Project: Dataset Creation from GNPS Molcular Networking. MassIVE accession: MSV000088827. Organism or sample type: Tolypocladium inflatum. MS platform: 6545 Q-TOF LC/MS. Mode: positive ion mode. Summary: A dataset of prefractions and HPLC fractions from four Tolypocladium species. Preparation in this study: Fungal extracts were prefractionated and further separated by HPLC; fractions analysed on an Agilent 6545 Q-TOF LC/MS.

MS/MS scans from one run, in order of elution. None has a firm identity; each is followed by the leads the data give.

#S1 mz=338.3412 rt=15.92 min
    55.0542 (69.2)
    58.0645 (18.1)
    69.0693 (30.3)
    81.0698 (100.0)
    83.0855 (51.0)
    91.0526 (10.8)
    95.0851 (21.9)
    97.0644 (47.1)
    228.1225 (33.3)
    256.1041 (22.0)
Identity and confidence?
Probably FA 22:1 amide, C22H43NO, as [M+H]+.
Annotated peaks: 97.0644: C6H9O+; 95.0851: C7H11+; 83.0855: C6H11+; 81.0698: C6H9+; 69.0693: C5H9+; 58.0645: C3H8N+; 55.0542: C4H7+

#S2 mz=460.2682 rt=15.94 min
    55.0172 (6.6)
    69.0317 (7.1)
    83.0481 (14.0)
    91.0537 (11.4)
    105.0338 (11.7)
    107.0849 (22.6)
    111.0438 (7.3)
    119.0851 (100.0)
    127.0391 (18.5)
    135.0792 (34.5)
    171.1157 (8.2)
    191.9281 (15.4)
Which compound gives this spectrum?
Ion formula probably C26H38NO6+. This scan alone may not settle the call.
Annotated peaks: 171.1157: C13H15+; 127.0391: C6H7O3+; 119.0851: C9H11+; 111.0438: C6H7O2+; 107.0849: C8H11+; 105.0338: C7H5O+; 91.0537: C7H7+; 83.0481: C5H7O+; 55.0172: C3H3O+

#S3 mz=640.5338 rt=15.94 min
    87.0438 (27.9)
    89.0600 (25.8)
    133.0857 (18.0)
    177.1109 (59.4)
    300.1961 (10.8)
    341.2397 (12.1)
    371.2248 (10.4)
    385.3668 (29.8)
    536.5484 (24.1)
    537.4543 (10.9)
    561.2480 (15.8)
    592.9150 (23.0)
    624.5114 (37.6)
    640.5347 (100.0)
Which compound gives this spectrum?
[M+NH4]+ of C34H70O9; a weak lead is CCCCCCCCCCCCCCCCCCOCCOCCOCCOCCOCCOCCOCCOCCO or something close to it.

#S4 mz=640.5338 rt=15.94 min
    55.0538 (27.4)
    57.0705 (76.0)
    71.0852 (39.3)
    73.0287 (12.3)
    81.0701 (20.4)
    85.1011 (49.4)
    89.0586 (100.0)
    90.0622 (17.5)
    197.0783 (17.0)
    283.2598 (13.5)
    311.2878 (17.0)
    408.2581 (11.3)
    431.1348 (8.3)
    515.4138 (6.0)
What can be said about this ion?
[M+NH4]+ of C34H70O9; a weak lead is CCCCCCCCCCCCCCCCCCOCCOCCOCCOCCOCCOCCOCCOCCO or something close to it. Likely class: Organooxygen compounds.
Annotated peaks: 85.1011: C6H13+; 81.0701: C6H9+; 73.0287: C3H5O2+; 71.0852: C5H11+; 57.0705: C4H9+; 55.0538: C4H7+
Ranked candidates for C34H70O9 [M+NH4]+: CCCCCCCCCCCCCCCCCCOCCOCCOCCOCCOCCOCCOCCOCCO (0.56); not listed (0.44)

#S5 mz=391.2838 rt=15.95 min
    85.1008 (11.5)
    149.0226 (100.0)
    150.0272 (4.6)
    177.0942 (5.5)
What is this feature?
C24H39O4+; most likely C24H38O4 as [M+H]+. No structure assigned.
Annotated peaks: 149.0226: C8H5O3+; 85.1008: C6H13+
Ranked candidates for C24H38O4 [M+H]+: Diisooctyl phthalate, CC(C)CCCCCOC(=O)c1ccccc1C(=O)OCCCCCC(C)C (0.04); Dioctyl Phthalate, CCCCCCCCOC(=O)c1ccccc1C(=O)OCCCCCCCC (0.04); CCCCCCC(C)OC(=O)c1ccccc1C(=O)OC(C)CCCCCC (0.03); not listed (0.89)

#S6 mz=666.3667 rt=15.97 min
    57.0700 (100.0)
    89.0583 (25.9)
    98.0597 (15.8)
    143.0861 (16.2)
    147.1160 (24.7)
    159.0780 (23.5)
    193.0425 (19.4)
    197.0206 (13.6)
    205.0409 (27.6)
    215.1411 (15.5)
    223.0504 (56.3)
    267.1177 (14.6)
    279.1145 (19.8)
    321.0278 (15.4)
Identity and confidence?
Fragments with one fitting formula: 147.1160 C11H15+, 143.0861 C11H11+, 57.0700 C4H9+.

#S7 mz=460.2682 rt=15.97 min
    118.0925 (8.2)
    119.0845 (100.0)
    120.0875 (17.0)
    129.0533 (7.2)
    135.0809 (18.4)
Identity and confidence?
Ion formula probably C26H38NO6+. This scan alone may not settle the call.
Annotated peaks: 135.0809: C9H11O+; 119.0845: C9H11+

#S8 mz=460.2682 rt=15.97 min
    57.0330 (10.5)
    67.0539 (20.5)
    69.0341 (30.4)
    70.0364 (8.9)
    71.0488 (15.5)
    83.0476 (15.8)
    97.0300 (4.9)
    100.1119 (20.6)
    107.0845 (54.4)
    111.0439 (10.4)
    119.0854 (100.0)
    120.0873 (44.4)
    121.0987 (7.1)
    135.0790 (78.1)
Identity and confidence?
Ion formula probably C26H38NO6+. This scan alone may not settle the call.
Annotated peaks: 119.0854: C9H11+; 111.0439: C6H7O2+; 107.0845: C8H11+; 71.0488: C4H7O+; 69.0341: C4H5O+; 67.0539: C5H7+; 57.0330: C3H5O+

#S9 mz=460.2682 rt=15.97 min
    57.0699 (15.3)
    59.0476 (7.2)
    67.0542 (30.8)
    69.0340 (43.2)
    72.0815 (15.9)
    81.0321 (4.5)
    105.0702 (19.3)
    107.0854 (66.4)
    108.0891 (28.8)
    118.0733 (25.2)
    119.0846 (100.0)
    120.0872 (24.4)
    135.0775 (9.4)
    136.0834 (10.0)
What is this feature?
Ion formula probably C26H38NO6+. This scan alone may not settle the call.
Annotated peaks: 119.0846: C9H11+; 107.0854: C8H11+; 105.0702: C8H9+; 69.0340: C4H5O+; 67.0542: C5H7+; 57.0699: C4H9+

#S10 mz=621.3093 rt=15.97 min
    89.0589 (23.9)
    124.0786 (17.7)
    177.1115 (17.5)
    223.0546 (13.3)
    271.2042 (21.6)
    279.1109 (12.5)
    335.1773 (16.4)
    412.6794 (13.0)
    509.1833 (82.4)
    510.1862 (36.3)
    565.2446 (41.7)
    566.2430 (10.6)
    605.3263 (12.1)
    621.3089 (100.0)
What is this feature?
Ion formula probably C33H51O7P2+. This scan alone may not settle the call.
Annotated peaks: 621.3089: precursor; 565.2446: C29H43O7P2+ (C4H8 lost); 509.1833: C25H35O7P2+; 279.1109: C8H25O6P2+; 271.2042: C19H27O+
Ranked candidates for C33H50O7P2 [M+H]+: CC(C)(C)c1ccc(OP2OCC3(CO2)COP(=O)(Oc2ccc(C(C)(C)C)cc2C(C)(C)C)OC3)c(C(C)(C)C)c1 (0.09); CC(C)(C)c1ccc(OP2OCC3(CO2)COP(Oc2ccc(C(C)(C)CO)cc2C(C)(C)C)OC3)c(C(C)(C)C)c1 (in silico) (0.04); CC(C)(C)c1ccc(OP2OCC3(CO2)COP(Oc2ccc(C(C)(C)C)cc2C(C)(C)CO)OC3)c(C(C)(C)C)c1 (in silico) (0.03); CC(C)(C)c1ccc(OP2OCC3(CO2)COP(Oc2c(O)cc(C(C)(C)C)cc2C(C)(C)C)OC3)c(C(C)(C)C)c1 (in silico) (0.03); not listed (0.81)

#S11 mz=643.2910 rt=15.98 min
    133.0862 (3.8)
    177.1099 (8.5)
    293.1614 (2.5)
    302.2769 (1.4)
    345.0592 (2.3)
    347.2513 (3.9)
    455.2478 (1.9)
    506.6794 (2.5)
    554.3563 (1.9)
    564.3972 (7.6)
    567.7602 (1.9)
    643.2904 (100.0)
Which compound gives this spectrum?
Ion formula probably C33H50NaO7P2+. This ion alone may not settle the call.

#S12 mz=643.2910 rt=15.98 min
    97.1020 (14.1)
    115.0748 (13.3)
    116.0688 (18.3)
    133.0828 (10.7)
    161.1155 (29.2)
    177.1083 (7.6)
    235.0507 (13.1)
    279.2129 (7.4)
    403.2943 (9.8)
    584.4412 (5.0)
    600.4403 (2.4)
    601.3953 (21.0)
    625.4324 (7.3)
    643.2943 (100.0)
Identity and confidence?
Ion formula probably C33H50NaO7P2+. This ion alone may not settle the call.

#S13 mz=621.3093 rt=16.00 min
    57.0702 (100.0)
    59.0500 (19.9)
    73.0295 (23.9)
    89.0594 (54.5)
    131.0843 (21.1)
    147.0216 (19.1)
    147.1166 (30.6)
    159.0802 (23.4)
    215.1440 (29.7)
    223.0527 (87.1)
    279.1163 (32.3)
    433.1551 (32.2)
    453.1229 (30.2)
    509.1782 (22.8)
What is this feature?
C33H51O7P2+; most likely C33H50O7P2 as [M+H]+. No structure assigned.
Annotated peaks: 453.1229: C21H27O7P2+; 433.1551: C19H31O7P2+; 279.1163: C22H15+; 215.1440: C15H19O+; 159.0802: C11H11O+; 147.1166: C11H15+; 59.0500: C3H7O+; 57.0702: C4H9+
Ranked candidates for C33H50O7P2 [M+H]+: CC(C)(C)c1ccc(OP2OCC3(CO2)COP(=O)(Oc2ccc(C(C)(C)C)cc2C(C)(C)C)OC3)c(C(C)(C)C)c1 (0.11); CC(C)(C)c1ccc(OP2OCC3(CO2)COP(Oc2ccc(C(C)(C)CO)cc2C(C)(C)C)OC3)c(C(C)(C)C)c1 (in silico) (0.05); CC(C)(C)c1ccc(OP2OCC3(CO2)COP(Oc2ccc(C(C)(C)C)cc2C(C)(C)CO)OC3)c(C(C)(C)C)c1 (in silico) (0.03); CC(C)(C)c1ccc(OP2OCC3(CO2)COP(Oc2c(O)cc(C(C)(C)C)cc2C(C)(C)C)OC3)c(C(C)(C)C)c1 (in silico) (0.03); not listed (0.78)

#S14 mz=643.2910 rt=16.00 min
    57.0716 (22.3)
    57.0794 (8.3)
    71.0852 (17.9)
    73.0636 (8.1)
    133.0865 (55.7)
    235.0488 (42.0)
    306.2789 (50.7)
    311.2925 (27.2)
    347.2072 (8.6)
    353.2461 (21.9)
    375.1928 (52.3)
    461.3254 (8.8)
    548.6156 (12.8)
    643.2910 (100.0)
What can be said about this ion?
Ion formula probably C33H50NaO7P2+. This ion alone may not settle the call.

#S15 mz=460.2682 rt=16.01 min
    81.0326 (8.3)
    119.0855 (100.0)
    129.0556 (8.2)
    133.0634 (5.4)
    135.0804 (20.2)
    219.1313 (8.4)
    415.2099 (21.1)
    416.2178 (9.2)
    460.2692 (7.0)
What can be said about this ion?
Ion formula probably C26H38NO6+. This scan alone may not settle the call.
Annotated peaks: 460.2692: precursor; 415.2099: C24H31O6+ (C2H7N lost); 135.0804: C9H11O+; 119.0855: C9H11+; 81.0326: C5H5O+

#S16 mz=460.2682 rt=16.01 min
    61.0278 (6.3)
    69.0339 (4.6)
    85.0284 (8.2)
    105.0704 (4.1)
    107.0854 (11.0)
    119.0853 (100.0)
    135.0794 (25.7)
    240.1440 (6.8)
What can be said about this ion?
Ion formula probably C26H38NO6+. This scan alone may not settle the call.
Annotated peaks: 240.1440: C9H22NO6+; 135.0794: C9H11O+; 119.0853: C9H11+; 107.0854: C8H11+; 105.0704: C8H9+; 85.0284: C4H5O2+; 69.0339: C4H5O+; 61.0278: C2H5O2+

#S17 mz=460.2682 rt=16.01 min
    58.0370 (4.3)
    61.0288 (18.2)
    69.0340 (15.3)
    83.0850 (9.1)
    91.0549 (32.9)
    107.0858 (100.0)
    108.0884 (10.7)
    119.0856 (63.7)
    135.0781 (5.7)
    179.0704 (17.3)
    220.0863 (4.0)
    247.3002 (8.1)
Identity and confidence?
Ion formula probably C26H38NO6+. This scan alone may not settle the call.
Annotated peaks: 179.0704: C10H11O3+; 119.0856: C9H11+; 107.0858: C8H11+; 91.0549: C7H7+; 83.0850: C6H11+; 69.0340: C4H5O+; 61.0288: C2H5O2+

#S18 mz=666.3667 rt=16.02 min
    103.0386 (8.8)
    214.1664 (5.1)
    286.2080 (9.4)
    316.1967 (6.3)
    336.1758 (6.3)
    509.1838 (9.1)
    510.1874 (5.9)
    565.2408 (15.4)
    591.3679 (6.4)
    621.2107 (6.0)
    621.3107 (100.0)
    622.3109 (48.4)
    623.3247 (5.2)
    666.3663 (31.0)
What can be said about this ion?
Precursor loses C2H7N to 621.3107. Fragments with one fitting formula: 103.0386 C4H7O3+.

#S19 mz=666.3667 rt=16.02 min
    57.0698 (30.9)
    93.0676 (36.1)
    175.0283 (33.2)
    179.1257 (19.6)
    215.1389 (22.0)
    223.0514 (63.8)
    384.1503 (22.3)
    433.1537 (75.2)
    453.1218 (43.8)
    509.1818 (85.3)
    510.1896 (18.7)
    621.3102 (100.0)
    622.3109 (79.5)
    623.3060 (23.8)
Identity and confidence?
Precursor loses C2H7N to 621.3102. Fragments with one fitting formula: 57.0698 C4H9+.

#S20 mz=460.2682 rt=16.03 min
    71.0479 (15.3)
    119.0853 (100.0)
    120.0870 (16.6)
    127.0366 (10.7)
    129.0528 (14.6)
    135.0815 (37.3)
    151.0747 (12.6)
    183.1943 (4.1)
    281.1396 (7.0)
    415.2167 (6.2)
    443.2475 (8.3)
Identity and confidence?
Ion formula probably C26H38NO6+. This scan alone may not settle the call.
Annotated peaks: 281.1396: C15H21O5+; 151.0747: C9H11O2+; 119.0853: C9H11+

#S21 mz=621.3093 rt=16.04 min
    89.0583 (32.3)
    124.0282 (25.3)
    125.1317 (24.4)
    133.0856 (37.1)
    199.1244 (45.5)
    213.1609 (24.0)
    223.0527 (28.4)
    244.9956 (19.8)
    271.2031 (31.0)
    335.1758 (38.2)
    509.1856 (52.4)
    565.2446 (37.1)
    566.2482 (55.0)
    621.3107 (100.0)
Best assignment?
Ion formula probably C33H51O7P2+. This scan alone may not settle the call.
Annotated peaks: 621.3107: precursor; 565.2446: C29H43O7P2+ (C4H8 lost); 509.1856: C25H35O7P2+; 244.9956: C5H11O7P2+; 125.1317: C9H17+
Ranked candidates for C33H50O7P2 [M+H]+: CC(C)(C)c1ccc(OP2OCC3(CO2)COP(=O)(Oc2ccc(C(C)(C)C)cc2C(C)(C)C)OC3)c(C(C)(C)C)c1 (0.09); CC(C)(C)c1ccc(OP2OCC3(CO2)COP(Oc2ccc(C(C)(C)CO)cc2C(C)(C)C)OC3)c(C(C)(C)C)c1 (in silico) (0.04); CC(C)(C)c1ccc(OP2OCC3(CO2)COP(Oc2ccc(C(C)(C)C)cc2C(C)(C)CO)OC3)c(C(C)(C)C)c1 (in silico) (0.03); CC(C)(C)c1ccc(OP2OCC3(CO2)COP(Oc2c(O)cc(C(C)(C)C)cc2C(C)(C)C)OC3)c(C(C)(C)C)c1 (in silico) (0.03); not listed (0.81)

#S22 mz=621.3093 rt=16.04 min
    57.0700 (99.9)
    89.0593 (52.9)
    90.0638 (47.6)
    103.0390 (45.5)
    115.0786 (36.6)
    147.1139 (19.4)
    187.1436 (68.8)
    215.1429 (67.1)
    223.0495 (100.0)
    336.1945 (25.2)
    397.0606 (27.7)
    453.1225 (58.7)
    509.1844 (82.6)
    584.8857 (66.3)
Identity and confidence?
Ion formula probably C33H51O7P2+. This scan alone may not settle the call.
Annotated peaks: 509.1844: C25H35O7P2+; 453.1225: C21H27O7P2+; 397.0606: C17H19O7P2+; 223.0495: C4H17O6P2+; 215.1429: C15H19O+; 103.0390: C4H7O3+; 57.0700: C4H9+
Ranked candidates for C33H50O7P2 [M+H]+: CC(C)(C)c1ccc(OP2OCC3(CO2)COP(=O)(Oc2ccc(C(C)(C)C)cc2C(C)(C)C)OC3)c(C(C)(C)C)c1 (0.09); CC(C)(C)c1ccc(OP2OCC3(CO2)COP(Oc2ccc(C(C)(C)CO)cc2C(C)(C)C)OC3)c(C(C)(C)C)c1 (in silico) (0.04); CC(C)(C)c1ccc(OP2OCC3(CO2)COP(Oc2ccc(C(C)(C)C)cc2C(C)(C)CO)OC3)c(C(C)(C)C)c1 (in silico) (0.03); CC(C)(C)c1ccc(OP2OCC3(CO2)COP(Oc2c(O)cc(C(C)(C)C)cc2C(C)(C)C)OC3)c(C(C)(C)C)c1 (in silico) (0.03); not listed (0.81)

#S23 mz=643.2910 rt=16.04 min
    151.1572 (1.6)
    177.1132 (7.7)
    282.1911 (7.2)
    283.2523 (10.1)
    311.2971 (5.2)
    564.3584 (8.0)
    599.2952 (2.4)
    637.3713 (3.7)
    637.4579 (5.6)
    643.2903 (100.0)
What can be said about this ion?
Ion formula probably C33H50NaO7P2+. This ion alone may not settle the call.

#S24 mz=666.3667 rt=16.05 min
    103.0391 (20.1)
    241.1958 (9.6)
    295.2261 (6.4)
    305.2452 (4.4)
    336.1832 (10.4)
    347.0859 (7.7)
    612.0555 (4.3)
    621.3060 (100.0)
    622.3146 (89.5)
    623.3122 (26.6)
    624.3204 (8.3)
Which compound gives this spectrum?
Precursor loses C2H7N to 621.3060. Fragments with one fitting formula: 103.0391 C4H7O3+.

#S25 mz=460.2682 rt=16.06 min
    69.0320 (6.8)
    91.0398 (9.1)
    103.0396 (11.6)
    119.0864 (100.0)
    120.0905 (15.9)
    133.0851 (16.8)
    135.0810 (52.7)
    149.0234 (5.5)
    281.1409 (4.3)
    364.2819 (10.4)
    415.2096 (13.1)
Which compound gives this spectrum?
Ion formula probably C26H38NO6+. This scan alone may not settle the call.

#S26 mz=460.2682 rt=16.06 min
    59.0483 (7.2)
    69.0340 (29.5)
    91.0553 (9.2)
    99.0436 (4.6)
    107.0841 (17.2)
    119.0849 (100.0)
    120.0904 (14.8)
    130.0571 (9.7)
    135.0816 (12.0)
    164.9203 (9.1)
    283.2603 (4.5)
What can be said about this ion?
Ion formula probably C26H38NO6+. This scan alone may not settle the call.
Annotated peaks: 119.0849: C9H11+; 99.0436: C5H7O2+; 69.0340: C4H5O+; 59.0483: C3H7O+

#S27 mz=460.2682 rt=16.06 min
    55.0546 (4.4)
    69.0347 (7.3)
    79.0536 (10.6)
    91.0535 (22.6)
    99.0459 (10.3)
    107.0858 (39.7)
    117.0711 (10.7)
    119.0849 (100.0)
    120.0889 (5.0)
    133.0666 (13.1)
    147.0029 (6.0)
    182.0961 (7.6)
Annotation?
Ion formula probably C26H38NO6+. This scan alone may not settle the call.
Annotated peaks: 182.0961: C13H12N+; 119.0849: C9H11+; 107.0858: C8H11+; 91.0535: C7H7+; 79.0536: C6H7+; 55.0546: C4H7+

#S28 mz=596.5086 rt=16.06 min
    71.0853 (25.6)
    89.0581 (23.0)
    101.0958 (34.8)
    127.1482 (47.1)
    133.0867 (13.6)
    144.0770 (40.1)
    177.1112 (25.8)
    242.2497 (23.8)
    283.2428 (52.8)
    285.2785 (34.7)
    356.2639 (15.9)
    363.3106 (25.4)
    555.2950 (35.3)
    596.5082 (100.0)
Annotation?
Ion formula probably C32H70NO8+.
Annotated peaks: 596.5082: precursor; 363.3106: C20H43O5+; 285.2785: C18H37O2+; 283.2428: C21H31+; 127.1482: C9H19+; 101.0958: C6H13O+; 71.0853: C5H11+
Ranked candidates for C32H66O8 [M+NH4]+: CCCCCCCCCCCCCCCCCCOCCOCCOCCOCCOCCOCCOCCO (0.38); not listed (0.62)

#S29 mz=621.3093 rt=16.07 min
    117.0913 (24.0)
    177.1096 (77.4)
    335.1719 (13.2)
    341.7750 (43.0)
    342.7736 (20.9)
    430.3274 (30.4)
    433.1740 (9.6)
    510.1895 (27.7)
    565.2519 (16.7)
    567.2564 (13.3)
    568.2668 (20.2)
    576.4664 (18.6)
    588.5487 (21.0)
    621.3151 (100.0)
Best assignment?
Fragments with one fitting formula: 117.0913 C6H13O2+.
